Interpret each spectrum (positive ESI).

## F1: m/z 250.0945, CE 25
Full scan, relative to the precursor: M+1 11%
mz 136.0624 abund 100 (C5H6N5+ (loss of C5H6O3))
mz 232.0835 abund 2
mz 250.0945 abund 37 (C10H12N5O3+ precursor)
Interpretation: Ion formula probably C10H12N5O3+. (p = 0.64). RT = 56 s

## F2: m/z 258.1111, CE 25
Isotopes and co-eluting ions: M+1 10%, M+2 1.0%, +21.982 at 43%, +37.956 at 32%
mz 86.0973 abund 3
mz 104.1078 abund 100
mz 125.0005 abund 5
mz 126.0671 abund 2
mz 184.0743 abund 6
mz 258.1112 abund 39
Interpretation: Candidate ion formulas, none certain: C8H21NO6P+ (92% of fragment height); C10H21KNO4+ (78% of fragment height). Under C8H21NO6P+: fragments: 184.0743 C5H15NO4P+, 125.0005 C2H6O4P+, 104.1078 C5H14NO+. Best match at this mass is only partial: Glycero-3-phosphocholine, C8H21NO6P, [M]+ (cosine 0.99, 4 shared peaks). RT = 56 s

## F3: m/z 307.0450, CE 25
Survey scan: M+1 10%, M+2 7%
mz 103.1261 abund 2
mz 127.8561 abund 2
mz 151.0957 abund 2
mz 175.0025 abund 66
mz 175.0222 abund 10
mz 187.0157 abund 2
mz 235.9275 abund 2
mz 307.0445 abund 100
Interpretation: Mass differences fit C5H8O4 to 175.0025. Candidate ion formulas, none certain: C15H12FO4S+ (62% of fragment height). Top candidate: [M+H]+ of C15H11FO4S. RT = 56 s

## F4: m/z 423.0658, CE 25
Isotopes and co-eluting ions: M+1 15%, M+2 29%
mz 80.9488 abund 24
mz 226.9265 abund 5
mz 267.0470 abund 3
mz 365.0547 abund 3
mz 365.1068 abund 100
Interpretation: Reads as metal adduct ion. (p = 0.55). RT = 54 s

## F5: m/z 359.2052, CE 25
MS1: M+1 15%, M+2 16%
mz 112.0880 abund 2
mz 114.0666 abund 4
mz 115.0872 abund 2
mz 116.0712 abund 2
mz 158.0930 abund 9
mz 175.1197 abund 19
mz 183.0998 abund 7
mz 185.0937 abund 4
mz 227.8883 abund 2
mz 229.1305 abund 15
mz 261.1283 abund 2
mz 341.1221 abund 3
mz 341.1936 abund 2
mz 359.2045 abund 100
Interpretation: Low-mass fragments fit 116.0712 C5H10NO2+, 115.0872 C5H11N2O+, 114.0666 C4H8N3O+, 112.0880 C5H10N3+. RT = 54 s

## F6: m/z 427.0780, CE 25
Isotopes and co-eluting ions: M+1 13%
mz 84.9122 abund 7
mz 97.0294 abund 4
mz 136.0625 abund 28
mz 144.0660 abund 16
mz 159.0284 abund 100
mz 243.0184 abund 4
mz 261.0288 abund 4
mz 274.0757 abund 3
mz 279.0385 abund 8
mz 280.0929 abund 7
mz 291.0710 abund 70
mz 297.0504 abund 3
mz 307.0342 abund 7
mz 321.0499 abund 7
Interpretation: No confident match or formula. RT = 55 s

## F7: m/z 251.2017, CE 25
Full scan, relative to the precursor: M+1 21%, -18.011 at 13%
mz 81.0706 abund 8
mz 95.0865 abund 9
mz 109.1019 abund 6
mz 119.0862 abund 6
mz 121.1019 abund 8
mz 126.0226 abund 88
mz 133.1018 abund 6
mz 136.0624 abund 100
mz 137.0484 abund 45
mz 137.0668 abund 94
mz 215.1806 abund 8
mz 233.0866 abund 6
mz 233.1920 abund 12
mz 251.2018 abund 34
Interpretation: The ion is C16H27O2+. This scan alone may not settle the call. Much of the strong signal is not assigned to this ion. RT = 54 s

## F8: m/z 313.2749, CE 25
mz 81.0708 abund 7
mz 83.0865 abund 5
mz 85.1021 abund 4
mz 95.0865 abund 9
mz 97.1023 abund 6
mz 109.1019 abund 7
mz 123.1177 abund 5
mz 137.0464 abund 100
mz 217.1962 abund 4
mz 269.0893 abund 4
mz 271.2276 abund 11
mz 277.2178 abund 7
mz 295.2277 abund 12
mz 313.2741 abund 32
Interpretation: The ion is C19H37O3+. This scan alone may not settle the call. Much of the strong signal is not assigned to this ion. The spectrum may be mixed. RT = 54 s

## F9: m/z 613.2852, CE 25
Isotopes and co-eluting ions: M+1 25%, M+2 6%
mz 126.0226 abund 24 (C2H8NO3S+)
mz 260.1252 abund 4
mz 313.2752 abund 4
mz 336.1754 abund 4
mz 337.2534 abund 21
mz 354.1862 abund 4
mz 356.0715 abund 6
mz 357.0683 abund 7
mz 358.0701 abund 8
mz 462.2689 abund 100
mz 462.3440 abund 5
mz 480.2795 abund 33
mz 498.2900 abund 19
mz 516.3027 abund 6 (C26H46NO7S+ (loss of H3NO3S))
Interpretation: Tentatively 3-Sulfocholyltaurine, CC(CCC(=O)NCCS(=O)(=O)O)C1CCC2C3C(O)CC4CC(OS(=O)(=O)O)CCC4(C)C3CC(O)C12C or a related isomer (C26H45NO10S2, [M+NH4]+). Likely class: Steroids and steroid derivatives. (p = 0.50). RT = 54 s.
Structure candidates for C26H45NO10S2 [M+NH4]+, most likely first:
  3-Sulfocholyltaurine, CC(CCC(=O)NCCS(=O)(=O)O)C1CCC2C3C(O)CC4CC(OS(=O)(=O)O)CCC4(C)C3CC(O)C12C (0.20)
  CC(CCC(=O)NCCS(=O)(=O)O)C1CCC2C3C(OS(=O)(=O)O)CC4CC(O)CCC4(C)C3CC(O)C12C (0.04)
  CC(CCC(=O)NCCS(=O)(=O)O)C1CCC2C3C(O)CC4CC(O)CCC4(C)C3CC(OS(=O)(=O)O)C12C (in silico) (0.03)
  other (0.73)

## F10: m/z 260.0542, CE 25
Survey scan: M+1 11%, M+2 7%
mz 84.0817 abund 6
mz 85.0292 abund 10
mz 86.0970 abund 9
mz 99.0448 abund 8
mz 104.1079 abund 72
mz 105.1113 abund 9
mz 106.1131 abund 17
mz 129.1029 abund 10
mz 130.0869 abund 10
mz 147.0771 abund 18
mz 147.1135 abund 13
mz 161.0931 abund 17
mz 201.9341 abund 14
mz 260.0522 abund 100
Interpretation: Low-mass fragments fit 104.1079 C5H14NO+, 99.0448 C5H7O2+, 85.0292 C4H5O2+. Often a marker: 104.1079 (choline); isomers are possible. Candidate ion formulas, none certain: C6H15NO8P+ (39% of fragment height). RT = 57 s

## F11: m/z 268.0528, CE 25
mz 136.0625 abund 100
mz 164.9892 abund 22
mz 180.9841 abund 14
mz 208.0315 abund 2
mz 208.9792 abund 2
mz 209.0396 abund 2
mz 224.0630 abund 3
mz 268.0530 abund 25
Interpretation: The ion is C9H15KN3O2S+. Another ion of the same compound would help confirm this. The spectrum may be mixed. RT = 57 s

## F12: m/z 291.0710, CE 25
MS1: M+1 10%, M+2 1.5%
mz 159.0285 abund 100 (C5H4N4NaO+ (loss of C5H8O4))
mz 199.0585 abund 2
mz 291.0714 abund 15 (C10H12N4NaO5+ precursor)
Interpretation: [M+Na]+ of C10H12N4O5, probably Inosine, O=c1nc[nH]c2c1ncn2C1OC(CO)C(O)C1O. Likely class: Purine nucleosides. Another ion of the same compound would help confirm this. (p = 0.85). RT = 56 s

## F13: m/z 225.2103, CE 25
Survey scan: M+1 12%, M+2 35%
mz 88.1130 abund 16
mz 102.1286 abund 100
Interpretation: Unknown. RT = 52 s

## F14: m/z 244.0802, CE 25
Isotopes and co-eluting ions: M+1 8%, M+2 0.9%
mz 112.0514 abund 4
mz 124.0377 abund 2 (C4H7NNaO2+ (loss of C4H8O4))
mz 143.0323 abund 1 (C4H8NaO4+ (loss of C4H7NO2))
mz 203.0538 abund 2 (C6H12NaO6+ (loss of C2H3N))
mz 226.0698 abund 13 (C8H13NNaO5+ (loss of H2O))
mz 244.0802 abund 100 (C8H15NNaO6+ precursor)
Interpretation: Tentatively N-acetylglucosamine, CC(=O)NC1C(O)OC(CO)C(O)C1O or a related isomer (C8H15NO6, [M+Na]+). Likely class: Organooxygen compounds. (p = 0.63). RT = 56 s.
Structure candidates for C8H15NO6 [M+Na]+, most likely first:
  N-acetylglucosamine, CC(=O)NC1C(O)OC(CO)C(O)C1O (0.38)
  N-Acetyl-D-Mannosamine, CC(=O)NC(C=O)C(O)C(O)C(O)CO (0.11)
  other (0.51)

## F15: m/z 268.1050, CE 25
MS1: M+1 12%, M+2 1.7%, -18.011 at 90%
mz 136.0625 abund 100 (C5H6N5+ (loss of C5H8O4))
mz 164.9892 abund 16
mz 180.9842 abund 11
mz 224.0631 abund 3
mz 268.1054 abund 30 (C10H14N5O4+ precursor)
Interpretation: Ion formula probably C10H14N5O4+. (p = 0.72). RT = 56 s.
Structure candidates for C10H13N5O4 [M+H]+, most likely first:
  2-(6-aminopurin-9-yl)-5-methoxyoxolane-3,4-diol, COC1OC(n2cnc3c(N)ncnc32)C(O)C1O (0.11)
  Adenosine, Nc1ncnc2c1ncn2C1OC(CO)C(O)C1O (0.06)
  2-(hydroxymethyl)-5-(2-imino-1H-purin-9-yl)oxolane-3,4-diol, N=c1nc2c(c[nH]1)ncn2C1OC(CO)C(O)C1O (0.05)
  other (0.78)

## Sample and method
Sample origin: Mus musculus
MS platform: Thermo Q Exactive Plus Orbitrap
Material: liver
Genotype: wild type
Method: positive mode, reversed phase C18
Time: 16 weeks
Treatment: normal diet
Project: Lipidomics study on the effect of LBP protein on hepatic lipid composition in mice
